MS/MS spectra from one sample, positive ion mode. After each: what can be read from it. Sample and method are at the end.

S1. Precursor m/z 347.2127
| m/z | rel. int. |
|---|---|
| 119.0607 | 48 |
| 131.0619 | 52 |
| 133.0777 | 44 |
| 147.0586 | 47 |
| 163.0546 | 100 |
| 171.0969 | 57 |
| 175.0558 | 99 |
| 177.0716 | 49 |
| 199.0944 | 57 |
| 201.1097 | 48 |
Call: By mass alone: 163.0546 C13H7+, 119.0607 C7H7N2+. Observed at 283 s.

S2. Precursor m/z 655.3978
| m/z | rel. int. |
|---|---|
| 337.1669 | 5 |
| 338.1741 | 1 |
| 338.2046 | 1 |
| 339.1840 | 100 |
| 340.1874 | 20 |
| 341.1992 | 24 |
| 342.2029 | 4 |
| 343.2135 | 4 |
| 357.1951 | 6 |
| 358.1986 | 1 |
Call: Composition C40H56NaO6+; not identified further. Some main peaks are unassigned, so the spectrum may be mixed. Observed at 284 s.

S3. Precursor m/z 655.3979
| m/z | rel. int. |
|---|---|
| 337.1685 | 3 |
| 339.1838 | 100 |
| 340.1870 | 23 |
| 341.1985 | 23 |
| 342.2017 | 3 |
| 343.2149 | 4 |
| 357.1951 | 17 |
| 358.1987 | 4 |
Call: Ion formula probably C40H56NaO6+. Some main peaks are unassigned, so the spectrum may be mixed. Observed at 288 s.

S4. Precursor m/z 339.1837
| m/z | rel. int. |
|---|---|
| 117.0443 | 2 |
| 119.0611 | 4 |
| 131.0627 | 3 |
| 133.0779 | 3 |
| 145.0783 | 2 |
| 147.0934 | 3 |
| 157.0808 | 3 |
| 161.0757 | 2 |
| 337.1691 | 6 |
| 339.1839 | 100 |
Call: By mass alone: 117.0443 C7H5N2+. Observed at 280 s.

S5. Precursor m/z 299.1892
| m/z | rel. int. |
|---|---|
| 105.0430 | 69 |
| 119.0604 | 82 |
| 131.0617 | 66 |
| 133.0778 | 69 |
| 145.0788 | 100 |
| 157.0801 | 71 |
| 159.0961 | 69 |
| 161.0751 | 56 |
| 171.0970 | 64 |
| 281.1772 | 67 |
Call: Precursor loses H2O to 281.1772. Observed at 281 s.

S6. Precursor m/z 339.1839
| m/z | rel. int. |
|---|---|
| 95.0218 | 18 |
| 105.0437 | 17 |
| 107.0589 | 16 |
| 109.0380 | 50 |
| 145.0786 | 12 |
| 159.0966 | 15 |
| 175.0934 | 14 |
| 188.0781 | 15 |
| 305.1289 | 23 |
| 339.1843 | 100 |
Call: No annotation. Observed at 272 s.

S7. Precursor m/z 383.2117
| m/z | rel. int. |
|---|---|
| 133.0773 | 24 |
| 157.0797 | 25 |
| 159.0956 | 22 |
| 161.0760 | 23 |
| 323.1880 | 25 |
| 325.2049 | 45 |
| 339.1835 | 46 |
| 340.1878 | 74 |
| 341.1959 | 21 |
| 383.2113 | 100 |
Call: Unassigned. Observed at 289 s.

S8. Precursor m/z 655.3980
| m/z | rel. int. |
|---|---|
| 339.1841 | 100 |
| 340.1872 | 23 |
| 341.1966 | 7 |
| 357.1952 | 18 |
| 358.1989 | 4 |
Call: Composition C40H56NaO6+; not identified further. Some main peaks are unassigned, so the spectrum may be mixed. Observed at 290 s.

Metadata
Source: Sarcophyton glaucum
Mass spectrometer: maXis
This injection: setting: marine, 5-30 m depth; extract: dichloromethane-methanol (1:1); material: soft coral, dried; method: C18 reverse phase, ESI positive, maXis
Data set: Indonesian Marine Soft Coral in Sabang Island 2020
MassIVE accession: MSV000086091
